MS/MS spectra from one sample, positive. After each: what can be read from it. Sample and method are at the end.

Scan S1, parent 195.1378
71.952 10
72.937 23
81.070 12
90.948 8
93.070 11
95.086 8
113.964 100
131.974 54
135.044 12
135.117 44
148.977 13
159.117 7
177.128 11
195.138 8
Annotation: C12H19O2+; most likely C12H18O2 as [M+H]+. No structure assigned. Much of the strong signal is not assigned to this ion. RT 6.7 min.

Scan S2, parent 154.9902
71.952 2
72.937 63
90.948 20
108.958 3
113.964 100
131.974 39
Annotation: Likely inorganic or metal-containing ion. Estimated probability 0.80. RT 6.9 min.

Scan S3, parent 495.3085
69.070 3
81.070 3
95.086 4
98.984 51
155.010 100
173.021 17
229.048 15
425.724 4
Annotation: C24H48O8P+; most likely C24H47O8P as [M+H]+. No structure assigned. Class: Glycerophospholipids. Estimated probability 0.99. RT 6.9 min.
Peaks: 95.086 = C7H11+ | 98.984 = H4O4P+ | 155.010 = C3H8O5P+ | 173.021 = C3H10O6P+ | 229.048 = C6H14O7P+

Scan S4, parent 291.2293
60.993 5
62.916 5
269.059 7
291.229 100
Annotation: The ion is C17H32NaO2+. Another ion of the same compound would help confirm this. RT 6.6 min.

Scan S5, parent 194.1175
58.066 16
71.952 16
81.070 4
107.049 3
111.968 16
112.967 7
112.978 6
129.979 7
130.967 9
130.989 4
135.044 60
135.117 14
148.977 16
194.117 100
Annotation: C11H16NO2+; most likely C11H16NO2 as [M]+. No structure assigned. Estimated probability 0.73. RT 6.7 min.
Structure candidates for C11H16NO2 [M]+, most likely first: (4-carboxyphenyl)methyl-trimethylazanium, C[N+](C)(C)Cc1ccc(C(=O)O)cc1 (0.53) | none of these (0.47)
Peaks: 58.066 = C3H8N+ loss of C8H8O2 | 81.070 = C6H9+ loss of C5H7NO2 | 107.049 = C7H7O+ loss of C4H9NO | 135.044 = C8H7O2+ loss of C3H9N | 135.117 = C10H15+ loss of CHNO2 | 194.117 = C11H16NO2+ precursor

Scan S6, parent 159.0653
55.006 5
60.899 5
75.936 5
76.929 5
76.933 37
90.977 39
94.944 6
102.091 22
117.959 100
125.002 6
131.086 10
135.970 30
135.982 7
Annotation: Likely inorganic or metal-containing ion. Estimated probability 0.80. RT 6.2 min.

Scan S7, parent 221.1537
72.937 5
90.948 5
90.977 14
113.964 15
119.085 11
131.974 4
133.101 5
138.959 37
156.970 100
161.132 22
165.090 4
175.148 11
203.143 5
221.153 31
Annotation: Best ion formula, uncertain: C14H21O2+. Much of the strong signal is not assigned to this ion. RT 6.4 min.

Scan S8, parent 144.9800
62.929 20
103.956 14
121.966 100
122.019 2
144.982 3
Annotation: Likely inorganic or metal-containing ion. A better scan would help confirm this. Estimated probability 0.78. RT 6.7 min.

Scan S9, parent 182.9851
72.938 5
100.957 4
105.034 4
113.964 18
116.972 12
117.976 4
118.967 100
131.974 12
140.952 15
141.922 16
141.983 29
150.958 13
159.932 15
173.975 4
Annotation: Likely inorganic or metal-containing ion. Estimated probability 0.80. RT 6.4 min.

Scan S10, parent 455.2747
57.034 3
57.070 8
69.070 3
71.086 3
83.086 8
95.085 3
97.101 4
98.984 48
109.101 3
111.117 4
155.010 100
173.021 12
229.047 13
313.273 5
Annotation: Tentatively the lipid LPG O-15:1 (C21H43O8P, [M+H]+). Estimated probability 0.50. RT 6.3 min.
Peaks: 57.070 = C4H9+ | 83.086 = C6H11+ | 98.984 = H4O4P+ | 155.010 = C3H8O5P+ | 173.021 = C3H10O6P+ | 229.047 = C6H14O7P+ | 313.273 = C19H37O3+ loss of C2H7O5P

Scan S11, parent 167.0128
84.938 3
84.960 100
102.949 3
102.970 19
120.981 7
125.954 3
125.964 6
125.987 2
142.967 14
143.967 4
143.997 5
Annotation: Likely inorganic or metal-containing ion. Estimated probability 0.80. RT 6.2 min.

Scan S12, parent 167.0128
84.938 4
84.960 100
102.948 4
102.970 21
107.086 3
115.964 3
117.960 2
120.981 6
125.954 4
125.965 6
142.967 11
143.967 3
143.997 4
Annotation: Likely inorganic or metal-containing ion. Estimated probability 0.80. RT 6.6 min.

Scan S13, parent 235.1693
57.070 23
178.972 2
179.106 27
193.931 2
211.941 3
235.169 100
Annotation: C15H23O2+; most likely C15H22O2 as [M+H]+. No structure assigned. Estimated probability 0.83. RT 6.3 min.
Structure candidates for C15H22O2 [M+H]+, most likely first: 3,5-Ditert-butyl-4-hydroxybenzaldehyde, CC(C)(C)c1cc(C=O)cc(C(C)(C)C)c1O (0.44) | 3,5-Di-tert-butylsalicylaldehyde, CC(C)(C)c1cc(C=O)c(O)c(C(C)(C)C)c1 (0.11) | 6-tert-butyl-2,2-dimethyl-3,4-dihydrochromen-7-ol, CC1(C)CCc2cc(C(C)(C)C)c(O)cc2O1 (0.04) | none of these (0.41)
Peaks: 57.070 = C4H9+ loss of C11H14O2 | 179.106 = C11H15O2+ loss of C4H8 | 235.169 = C15H23O2+ precursor

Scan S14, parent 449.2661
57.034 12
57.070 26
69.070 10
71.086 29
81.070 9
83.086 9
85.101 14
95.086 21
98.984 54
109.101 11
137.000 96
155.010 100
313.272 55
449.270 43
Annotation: Best ion formula, uncertain: C22H42O7P+. Another ion of the same compound would help confirm this. Estimated probability 0.68. RT 6.5 min.
Peaks: 57.034 = C3H5O+ | 57.070 = C4H9+ | 69.070 = C5H9+ | 71.086 = C5H11+ | 81.070 = C6H9+ | 83.086 = C6H11+ | 85.101 = C6H13+ | 95.086 = C7H11+ | 98.984 = H4O4P+ | 109.101 = C8H13+ | 137.000 = C3H6O4P+ | 155.010 = C3H8O5P+ | 449.270 = C22H42O7P+ precursor

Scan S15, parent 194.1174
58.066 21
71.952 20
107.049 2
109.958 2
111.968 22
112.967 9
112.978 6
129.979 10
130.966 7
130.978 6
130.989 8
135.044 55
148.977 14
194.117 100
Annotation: C11H16NO2+; most likely C11H16NO2 as [M]+. No structure assigned. RT 6.4 min.

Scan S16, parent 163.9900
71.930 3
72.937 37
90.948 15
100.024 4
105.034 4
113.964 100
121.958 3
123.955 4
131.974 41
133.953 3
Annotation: Likely inorganic or metal-containing ion. Estimated probability 0.80. RT 6.7 min.

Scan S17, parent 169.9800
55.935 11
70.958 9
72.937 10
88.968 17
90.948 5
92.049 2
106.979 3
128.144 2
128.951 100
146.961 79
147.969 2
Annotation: Likely inorganic or metal-containing ion. Estimated probability 0.80. RT 6.3 min.

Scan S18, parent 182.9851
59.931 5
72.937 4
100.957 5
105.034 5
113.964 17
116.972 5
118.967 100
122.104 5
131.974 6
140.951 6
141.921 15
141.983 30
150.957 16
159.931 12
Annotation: Likely inorganic or metal-containing ion. Estimated probability 0.80. RT 6.7 min.

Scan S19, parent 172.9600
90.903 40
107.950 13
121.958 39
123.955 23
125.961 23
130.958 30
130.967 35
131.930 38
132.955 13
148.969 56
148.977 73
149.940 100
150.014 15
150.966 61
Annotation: Likely inorganic or metal-containing ion. Estimated probability 0.80. RT 6.4 min.

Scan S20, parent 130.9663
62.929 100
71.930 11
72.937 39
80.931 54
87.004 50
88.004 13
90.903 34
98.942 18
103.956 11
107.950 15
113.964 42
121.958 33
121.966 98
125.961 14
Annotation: Likely inorganic or metal-containing ion. Estimated probability 0.80. RT 6.6 min.

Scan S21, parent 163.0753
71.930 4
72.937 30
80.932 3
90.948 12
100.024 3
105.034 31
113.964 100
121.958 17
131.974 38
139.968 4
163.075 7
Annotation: The ion is C10H11O2+. Much of the strong signal is not assigned to this ion. RT 6.5 min.

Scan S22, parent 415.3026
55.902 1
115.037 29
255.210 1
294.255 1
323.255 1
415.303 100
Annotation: Best ion formula, uncertain: C21H44NaO6+. A better scan would help confirm this. Estimated probability 0.88. RT 6.4 min.
Peaks: 115.037 = C3H8NaO3+ | 323.255 = C18H36NaO3+ loss of C3H8O3 | 415.303 = C21H44NaO6+ precursor

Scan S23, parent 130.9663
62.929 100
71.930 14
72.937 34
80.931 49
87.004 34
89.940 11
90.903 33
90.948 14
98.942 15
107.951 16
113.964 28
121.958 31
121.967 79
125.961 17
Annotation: Likely inorganic or metal-containing ion. Estimated probability 0.80. RT 6.1 min.

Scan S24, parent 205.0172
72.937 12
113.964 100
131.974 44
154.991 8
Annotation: Likely inorganic or metal-containing ion. Estimated probability 0.80. RT 6.2 min.

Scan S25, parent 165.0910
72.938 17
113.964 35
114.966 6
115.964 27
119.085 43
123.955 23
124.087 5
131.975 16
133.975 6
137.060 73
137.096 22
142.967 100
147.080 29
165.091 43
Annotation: C10H13O2+; most likely C10H12O2 as [M+H]+. No structure assigned. Much of the strong signal is not assigned to this ion. RT 6.1 min.

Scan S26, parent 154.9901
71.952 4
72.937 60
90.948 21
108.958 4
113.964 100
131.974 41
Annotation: Likely inorganic or metal-containing ion. Estimated probability 0.80. RT 6.0 min.

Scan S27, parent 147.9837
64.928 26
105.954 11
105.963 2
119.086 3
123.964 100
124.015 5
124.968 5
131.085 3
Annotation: Likely inorganic or metal-containing ion. Estimated probability 0.80. RT 6.1 min.

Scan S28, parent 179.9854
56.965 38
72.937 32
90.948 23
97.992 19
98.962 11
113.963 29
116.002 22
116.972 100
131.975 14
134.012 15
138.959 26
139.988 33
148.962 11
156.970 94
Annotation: Reads as iron adduct ion (FeC5H6N3O+). Estimated probability 0.94. RT 6.9 min.

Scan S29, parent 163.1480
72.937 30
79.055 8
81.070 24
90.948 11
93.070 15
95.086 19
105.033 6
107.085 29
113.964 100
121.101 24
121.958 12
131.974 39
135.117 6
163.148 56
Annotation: The ion is C12H19+. A better scan would help confirm this. Much of the strong signal is not assigned to this ion. RT 6.7 min.

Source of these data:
Source: Rattus
Instrument: Q Exactive
Preparation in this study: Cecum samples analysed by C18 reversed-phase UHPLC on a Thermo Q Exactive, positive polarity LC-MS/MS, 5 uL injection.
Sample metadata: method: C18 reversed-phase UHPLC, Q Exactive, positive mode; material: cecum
Dataset: SEED - Rat Cecum
